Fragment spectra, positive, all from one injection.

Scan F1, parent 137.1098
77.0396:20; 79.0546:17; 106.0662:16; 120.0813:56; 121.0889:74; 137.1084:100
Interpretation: Low-mass fragments fit 120.0813 C8H10N+, 106.0662 C7H8N+, 77.0396 C6H5+. tR 1628 s.

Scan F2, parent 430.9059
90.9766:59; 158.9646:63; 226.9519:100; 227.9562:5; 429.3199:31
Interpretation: Likely inorganic or metal-containing ion. tR 1448 s.

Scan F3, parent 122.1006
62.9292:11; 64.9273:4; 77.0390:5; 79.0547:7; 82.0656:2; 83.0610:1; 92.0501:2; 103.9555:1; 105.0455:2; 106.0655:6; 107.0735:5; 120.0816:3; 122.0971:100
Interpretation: Unassigned. tR 1577 s.

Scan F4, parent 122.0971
77.0381:10 = C6H5+ (C2H7N lost); 83.0603:11; 106.0648:8 = C7H8N+ (CH4 lost); 122.0965:100 = C8H12N+ precursor
Interpretation: Ion formula probably C8H12N+. tR 1154 s.
Chance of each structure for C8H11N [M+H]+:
N,N-Dimethylaniline, CN(C)c1ccccc1 0.38
not listed 0.62

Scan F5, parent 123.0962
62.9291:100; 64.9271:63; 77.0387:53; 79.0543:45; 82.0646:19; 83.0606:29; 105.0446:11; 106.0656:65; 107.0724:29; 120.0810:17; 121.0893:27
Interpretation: No confident match or formula. tR 1430 s.

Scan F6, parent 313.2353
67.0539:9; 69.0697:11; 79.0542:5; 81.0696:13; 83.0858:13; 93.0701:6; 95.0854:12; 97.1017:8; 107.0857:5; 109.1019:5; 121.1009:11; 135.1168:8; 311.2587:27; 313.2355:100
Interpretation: Low-mass fragments fit 121.1009 C9H13+, 109.1019 C8H13+, 107.0857 C8H11+, 97.1017 C7H13+, 95.0854 C7H11+, 93.0701 C7H9+, 83.0858 C6H11+, 81.0696 C6H9+, 79.0542 C6H7+, 69.0697 C5H9+, 67.0539 C5H7+. tR 947 s.

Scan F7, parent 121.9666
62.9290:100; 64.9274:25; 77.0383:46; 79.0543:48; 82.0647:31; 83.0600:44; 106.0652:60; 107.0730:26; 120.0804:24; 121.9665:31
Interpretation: No confident match or formula. tR 1336 s.

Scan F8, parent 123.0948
62.9291:18; 64.9274:11; 67.0420:2; 77.0390:14 = C6H5+ (CH6N2 lost); 79.0544:12 = C6H7+ (CH4N2 lost); 80.0498:3 = C5H6N+ (C2H5N lost); 82.0652:8 = C5H8N+ (C2H3N lost); 83.0606:7 = C4H7N2+ (C3H4 lost); 92.0507:2; 103.9564:2; 105.0454:4; 106.0655:17 = C7H8N+ (NH3 lost); 107.0736:8 = C7H9N+•; 120.0811:3; 121.0890:7; 123.0924:100
Interpretation: The ion is C7H11N2+. tR 1633 s.

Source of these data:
Organism: Pseudo-nitzschia multistriata
Instrument: Bruker Daltonics maXis series
Study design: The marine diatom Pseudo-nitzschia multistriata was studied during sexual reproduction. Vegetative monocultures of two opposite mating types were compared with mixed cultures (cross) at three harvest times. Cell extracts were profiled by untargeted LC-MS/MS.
Medium: artificial sea water
Material: cell pellet endo-metabolites
Project: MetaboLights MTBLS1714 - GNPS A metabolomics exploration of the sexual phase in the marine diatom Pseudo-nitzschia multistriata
